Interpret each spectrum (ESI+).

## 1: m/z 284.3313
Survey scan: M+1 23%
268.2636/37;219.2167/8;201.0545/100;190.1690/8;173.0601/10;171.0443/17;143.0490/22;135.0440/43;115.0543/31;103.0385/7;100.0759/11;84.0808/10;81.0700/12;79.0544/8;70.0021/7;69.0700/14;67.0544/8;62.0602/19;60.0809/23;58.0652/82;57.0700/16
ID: Tentative composition C19H42N+. The call may need more than this one scan. Much of the strong signal is not assigned to this ion. Elutes at 622 s. Energy setting: 35.

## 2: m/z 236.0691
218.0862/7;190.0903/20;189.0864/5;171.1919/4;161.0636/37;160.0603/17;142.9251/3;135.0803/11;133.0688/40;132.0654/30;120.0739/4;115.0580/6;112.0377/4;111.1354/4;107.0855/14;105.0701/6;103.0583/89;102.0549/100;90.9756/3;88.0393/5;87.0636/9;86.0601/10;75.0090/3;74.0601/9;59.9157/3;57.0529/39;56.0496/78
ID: Low-mass fragments fit 160.0603 C6H10NO4+, 132.0654 C5H10NO3+, 105.0701 C8H9+, 102.0549 C4H8NO2+, 86.0601 C4H8NO+, 74.0601 C3H8NO+, 56.0496 C3H6N+. The spectrum may be mixed. Elutes at 622 s. Energy setting: 35.

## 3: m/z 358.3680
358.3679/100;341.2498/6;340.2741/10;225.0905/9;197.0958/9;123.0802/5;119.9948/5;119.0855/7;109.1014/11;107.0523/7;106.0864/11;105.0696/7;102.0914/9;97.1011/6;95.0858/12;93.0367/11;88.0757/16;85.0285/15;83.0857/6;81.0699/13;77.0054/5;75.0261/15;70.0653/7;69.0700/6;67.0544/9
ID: Tentative composition C22H48NO2+. The call may need more than this one scan. Elutes at 622 s. Energy setting: 35.

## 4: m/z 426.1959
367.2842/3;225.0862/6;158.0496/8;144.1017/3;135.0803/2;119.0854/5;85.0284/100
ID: Low-mass fragments fit 119.0854 C9H11+, 85.0284 C4H5O2+. The spectrum may be mixed. Elutes at 622 s. Energy setting: 35.

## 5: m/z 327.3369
310.3103/100 (C20H40NO+ (NH3 lost));197.0782/20;181.0837/19;137.0958/17 (C9H13O+);135.1170/20 (C10H15+);135.0804/19;123.1168/27 (C9H15+);123.0803/42 (C8H11O+);121.1011/35 (C9H13+);119.0856/18 (C9H11+);113.0597/20;111.0806/19 (C7H11O+);109.1011/50 (C8H13+);107.0855/33 (C8H11+);101.0598/22;98.9842/37;97.0649/19 (C6H9O+);95.0856/32 (C7H11+);95.0159/82;93.0699/24 (C7H9+);93.0367/34;91.0543/19 (C7H7+);83.0856/35 (C6H11+);81.0699/42 (C6H9+);77.0054/49;75.0261/36;69.0700/21 (C5H9+);67.0543/31 (C5H7+)
ID: Tentative composition C20H43N2O+. The spectrum may be mixed. Elutes at 623 s. Energy setting: 35.

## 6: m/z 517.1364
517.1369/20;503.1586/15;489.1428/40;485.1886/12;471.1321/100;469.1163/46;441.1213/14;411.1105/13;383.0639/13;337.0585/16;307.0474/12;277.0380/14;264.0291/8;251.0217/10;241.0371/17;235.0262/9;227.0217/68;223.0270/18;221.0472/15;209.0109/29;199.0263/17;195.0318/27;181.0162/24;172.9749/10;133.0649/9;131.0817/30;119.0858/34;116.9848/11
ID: Precursor loses CO to 489.1428, CH2O2 to 471.1321. Low-mass fragments fit 131.0817 C5H11N2O2+, 119.0858 C9H11+. Elutes at 623 s. Energy setting: 35.

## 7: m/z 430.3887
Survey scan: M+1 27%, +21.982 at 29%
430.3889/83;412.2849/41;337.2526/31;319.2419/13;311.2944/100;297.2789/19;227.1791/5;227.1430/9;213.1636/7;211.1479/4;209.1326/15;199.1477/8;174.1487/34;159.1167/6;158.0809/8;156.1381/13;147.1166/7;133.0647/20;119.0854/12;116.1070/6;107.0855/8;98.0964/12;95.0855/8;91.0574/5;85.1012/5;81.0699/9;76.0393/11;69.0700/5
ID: Low-mass fragments fit 174.1487 C9H20NO2+, 159.1167 C12H15+, 158.0809 C7H12NO3+, 156.1381 C9H18NO+, 147.1166 C11H15+, 119.0854 C9H11+, 116.1070 C6H14NO+, 107.0855 C8H11+, 98.0964 C6H12N+, 95.0855 C7H11+, 85.1012 C6H13+, 81.0699 C6H9+, 76.0393 C2H6NO2+, 69.0700 C5H9+. Elutes at 624 s. Energy setting: 35.

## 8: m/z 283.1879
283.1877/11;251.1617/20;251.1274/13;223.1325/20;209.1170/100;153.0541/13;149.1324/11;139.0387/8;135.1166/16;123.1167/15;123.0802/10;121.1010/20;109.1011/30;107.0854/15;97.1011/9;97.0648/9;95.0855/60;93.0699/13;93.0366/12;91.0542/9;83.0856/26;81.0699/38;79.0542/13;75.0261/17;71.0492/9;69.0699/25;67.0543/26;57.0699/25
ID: Low-mass fragments fit 97.1011 C7H13+, 83.0856 C6H11+, 81.0699 C6H9+, 79.0542 C6H7+, 71.0492 C4H7O+, 69.0699 C5H9+, 67.0543 C5H7+, 57.0699 C4H9+. The spectrum may be mixed. Elutes at 625 s. Energy setting: 35.

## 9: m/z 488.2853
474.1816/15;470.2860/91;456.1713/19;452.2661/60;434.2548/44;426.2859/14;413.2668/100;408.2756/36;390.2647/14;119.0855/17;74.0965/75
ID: Precursor loses 3 H2O to 434.2548. Low-mass fragments fit 119.0855 C9H11+, 74.0965 C4H12N+. The spectrum may be mixed. Elutes at 625 s. Energy setting: 35.

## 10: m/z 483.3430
466.3153/21 (C26H44NO6+ (NH3 lost));448.3052/25 (C26H42NO5+ (H2O + NH3 lost));430.2949/65 (C26H40NO4+ (2 H2O + NH3 lost));412.2846/100 (C26H38NO3+ (H9NO3 lost));349.1128/61;337.2524/51 (C24H33O+);319.2419/26 (C24H31+);247.0074/8;233.0504/30;227.1427/18 (C16H19O+);215.0398/58;213.1636/14 (C16H21+);209.1322/15 (C16H17+);199.1477/9 (C15H19+);189.0239/7;187.0451/8;184.0729/21 (C9H12O4+•);161.0289/8;159.1165/8 (C12H15+);159.0136/8;158.0807/8 (C7H12NO3+);147.0136/18;123.0802/17 (C8H11O+);123.0414/10;119.0853/35 (C9H11+);104.1069/14 (C5H14NO+);95.0855/9 (C7H11+);76.0394/10 (C2H6NO2+)
ID: Tentatively glycocholic acid, CC(CCC(=O)NCC(=O)O)C1CCC2C3C(O)CC4CC(O)CCC4(C)C3CC(O)C12C (C26H43NO6, [M+NH4]+). Class: Steroids and steroid derivatives. The spectrum may be mixed. Elutes at 626 s. Energy setting: 35.
Structure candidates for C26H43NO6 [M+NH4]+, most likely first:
- 0.69 glycocholic acid, CC(CCC(=O)NCC(=O)O)C1CCC2C3C(O)CC4CC(O)CCC4(C)C3CC(O)C12C
- 0.09 CC(CCC(=O)NCC(=O)O)C1CCC2C3(O)CCC4CC(O)CCC4(C)C3CC(O)C12C
- 0.22 other

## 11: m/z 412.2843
412.2868/17 (precursor);337.2526/16 (C24H33O+ (C2H5NO2 lost));320.2584/52 (C20H34NO2+ (C6H4O lost));319.2420/7 (C24H31+ (C2H7NO3 lost));300.1959/8 (C19H26NO2+);227.1431/3;209.1325/5 (C16H17+);201.1637/3;199.1483/3;185.1325/3;184.0732/11;159.1169/3;158.0811/4;157.1011/3;147.1169/3;145.1008/3;133.0650/3;131.0858/3;119.0857/4 (C9H11+);116.1069/4 (C6H14NO+);107.0856/4;93.0699/3;91.0543/100 (C7H7+);81.0700/3;76.0395/6 (C2H6NO2+);72.0809/97 (C4H10N+);70.0653/3;67.0544/3
ID: Tentative composition C26H38NO3+. The spectrum may be mixed. Elutes at 627 s. Energy setting: 35.
Structure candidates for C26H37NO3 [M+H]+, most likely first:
- 0.16 C=C1CCCC2(C)CC3OC(=O)C(CN(CC)CC(C)(O)c4ccccc4)C3CC12
- 0.11 Fesoterodine, CC(C)C(=O)Oc1ccc(CO)cc1C(CCN(C(C)C)C(C)C)c1ccccc1
- 0.73 other

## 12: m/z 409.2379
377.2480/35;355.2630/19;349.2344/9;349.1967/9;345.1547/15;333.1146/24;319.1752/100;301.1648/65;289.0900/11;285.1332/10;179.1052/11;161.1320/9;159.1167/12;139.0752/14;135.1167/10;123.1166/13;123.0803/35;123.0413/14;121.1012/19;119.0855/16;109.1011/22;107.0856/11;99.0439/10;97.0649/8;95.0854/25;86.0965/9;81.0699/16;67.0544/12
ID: Low-mass fragments fit 159.1167 C12H15+, 135.1167 C10H15+, 123.1166 C9H15+, 123.0803 C8H11O+, 121.1012 C9H13+, 119.0855 C9H11+, 109.1011 C8H13+, 107.0856 C8H11+, 99.0439 C5H7O2+, 97.0649 C6H9O+, 95.0854 C7H11+, 86.0965 C5H12N+, 81.0699 C6H9+, 67.0544 C5H7+. The spectrum may be mixed. Elutes at 628 s. Energy setting: 35.

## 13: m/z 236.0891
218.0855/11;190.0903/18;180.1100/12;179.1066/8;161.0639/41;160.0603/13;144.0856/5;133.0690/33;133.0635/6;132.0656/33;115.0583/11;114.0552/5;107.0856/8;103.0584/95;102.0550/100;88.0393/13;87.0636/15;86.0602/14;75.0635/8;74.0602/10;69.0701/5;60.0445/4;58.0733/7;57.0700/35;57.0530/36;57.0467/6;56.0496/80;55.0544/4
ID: Low-mass fragments fit 160.0603 C6H10NO4+, 132.0656 C5H10NO3+, 107.0856 C8H11+, 102.0550 C4H8NO2+, 88.0393 C3H6NO2+, 86.0602 C4H8NO+, 74.0602 C3H8NO+, 57.0700 C4H9+, 56.0496 C3H6N+. Elutes at 628 s. Energy setting: 35.

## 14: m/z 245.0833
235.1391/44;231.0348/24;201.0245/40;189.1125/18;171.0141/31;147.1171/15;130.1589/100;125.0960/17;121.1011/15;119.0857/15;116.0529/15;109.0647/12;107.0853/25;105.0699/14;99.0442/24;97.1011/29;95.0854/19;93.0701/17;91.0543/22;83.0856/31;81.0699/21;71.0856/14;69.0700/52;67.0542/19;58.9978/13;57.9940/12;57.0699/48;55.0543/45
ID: Low-mass fragments fit 147.1171 C11H15+, 125.0960 C8H13O+, 121.1011 C9H13+, 119.0857 C9H11+, 109.0647 C7H9O+, 107.0853 C8H11+, 105.0699 C8H9+, 99.0442 C5H7O2+, 97.1011 C7H13+, 95.0854 C7H11+, 93.0701 C7H9+, 91.0543 C7H7+, 83.0856 C6H11+, 81.0699 C6H9+, 71.0856 C5H11+, 69.0700 C5H9+, 67.0542 C5H7+, 57.0699 C4H9+, 55.0543 C4H7+. Commonly read as 91.0543 (benzyl or tropylium), though other structures fit. The spectrum may be mixed. Elutes at 628 s. Energy setting: 35.

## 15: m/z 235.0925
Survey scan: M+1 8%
235.0927/12 (precursor);217.0822/7 (C8H13N2O5+ (H2O lost));189.0871/11 (C7H13N2O4+ (CH2O2 lost));179.1067/15;160.0605/25 (C6H10NO4+ (C2H5NO2 lost));143.0816/2;132.0656/34 (C5H10NO3+);123.0441/2;114.0551/7 (C5H8NO2+);102.0551/100 (C4H8NO2+);88.0395/5 (C3H6NO2+);86.0602/12 (C4H8NO+);74.0602/8 (C3H8NO+);60.0446/3;57.0700/30 (C4H9+);56.0496/62 (C3H6N+)
ID: Tentatively Ethylenediaminetriacetic acid, O=C(O)CNCCN(CC(=O)O)CC(=O)O (C8H14N2O6, [M+H]+). Elutes at 629 s. Energy setting: 35.
Structure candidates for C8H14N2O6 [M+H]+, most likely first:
- 0.70 Ethylenediaminetriacetic acid, O=C(O)CNCCN(CC(=O)O)CC(=O)O
- 0.30 other

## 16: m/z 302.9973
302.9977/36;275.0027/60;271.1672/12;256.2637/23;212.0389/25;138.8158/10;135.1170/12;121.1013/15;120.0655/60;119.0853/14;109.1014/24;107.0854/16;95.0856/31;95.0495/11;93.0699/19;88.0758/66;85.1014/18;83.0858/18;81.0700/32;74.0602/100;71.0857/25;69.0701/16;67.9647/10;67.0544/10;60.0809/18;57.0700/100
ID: Precursor loses CO to 275.0027. Low-mass fragments fit 95.0856 C7H11+, 95.0495 C6H7O+, 93.0699 C7H9+, 88.0758 C4H10NO+, 85.1014 C6H13+, 83.0858 C6H11+, 81.0700 C6H9+, 74.0602 C3H8NO+, 71.0857 C5H11+, 69.0701 C5H9+, 67.0544 C5H7+, 60.0809 C3H10N+, 57.0700 C4H9+. The spectrum may be mixed. Elutes at 629 s. Energy setting: 35.

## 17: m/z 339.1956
321.2616/17;171.1173/8 (C13H15+);161.1329/10 (C12H17+);159.0839/8;145.1013/7 (C11H13+);145.0682/8;135.1173/8 (C10H15+);133.0652/36 (C9H9O+);123.1171/9 (C9H15+);123.0806/11 (C8H11O+);121.1015/14 (C9H13+);119.0859/7 (C9H11+);115.0576/6;109.1015/24 (C8H13+);107.0858/19 (C8H11+);107.0526/48;105.0700/6 (C8H9+);95.0858/37 (C7H11+);93.0701/15 (C7H9+);93.0369/100;89.0420/7;84.9600/16;83.0858/9 (C6H11+);81.0702/36 (C6H9+);79.0546/11 (C6H7+);75.0264/41;69.0701/13 (C5H9+);67.0545/25 (C5H7+)
ID: Tentative composition C22H27O3+. The call may need more than this one scan. The spectrum may be mixed. Elutes at 630 s. Energy setting: 35.

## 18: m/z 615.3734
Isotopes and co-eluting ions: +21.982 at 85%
561.3420/7 (C32H49O8+ (3 H2O lost));557.1634/9;543.3313/6 (C32H47O7+ (H8O4 lost));403.3203/39 (C26H43O3+);385.3096/100 (C26H41O2+);367.2990/22;349.2883/15;323.2729/7 (C24H35+);281.2266/4 (C21H29+);255.2101/5 (C19H27+);253.1946/11 (C19H25+);241.1945/6 (C18H25+);239.1788/4 (C18H23+);227.1791/7 (C17H23+);215.1793/5 (C16H23+);213.1636/6 (C16H21+);201.1635/4 (C15H21+);159.1164/7 (C12H15+);147.1164/5 (C11H15+);145.1009/7 (C11H13+);141.0179/5 (C6H5O4+);135.1166/5 (C10H15+);129.0907/11 (C7H13O2+);121.1009/4 (C9H13+);109.1009/5 (C8H13+);107.0853/4 (C8H11+);95.0854/8 (C7H11+);81.0698/5 (C6H9+)
ID: Likely formula C32H54O11 ([M+H]+, ion C32H55O11+). Class: Steroids and steroid derivatives. Elutes at 631 s. Energy setting: 35.

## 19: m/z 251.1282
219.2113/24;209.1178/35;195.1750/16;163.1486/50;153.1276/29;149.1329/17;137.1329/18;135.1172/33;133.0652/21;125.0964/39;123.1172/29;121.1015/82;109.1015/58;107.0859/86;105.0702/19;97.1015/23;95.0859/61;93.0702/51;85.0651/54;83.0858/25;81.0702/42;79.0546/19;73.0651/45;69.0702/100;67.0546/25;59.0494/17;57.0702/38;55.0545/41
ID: Precursor loses C2H2O to 209.1178. Low-mass fragments fit 163.1486 C12H19+, 153.1276 C10H17O+, 149.1329 C11H17+, 137.1329 C10H17+, 135.1172 C10H15+, 125.0964 C8H13O+, 123.1172 C9H15+, 121.1015 C9H13+, 109.1015 C8H13+, 107.0859 C8H11+, 105.0702 C8H9+, 97.1015 C7H13+, 95.0859 C7H11+, 93.0702 C7H9+, 85.0651 C5H9O+, 83.0858 C6H11+, 81.0702 C6H9+, 79.0546 C6H7+, 73.0651 C4H9O+, 69.0702 C5H9+, 67.0546 C5H7+, 59.0494 C3H7O+, 57.0702 C4H9+, 55.0545 C4H7+. The spectrum may be mixed. Elutes at 631 s. Energy setting: 35.

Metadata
Acquired on: Thermo Orbitrap ID-X tribrid
Run type: pooled QC
Run details: material: Blood (plasma); chromatography: Reversed phase; Thermo Accucore C18 (100 2.1mm, 2.6um)
Project: Metabolomics of COVID patients
Accession: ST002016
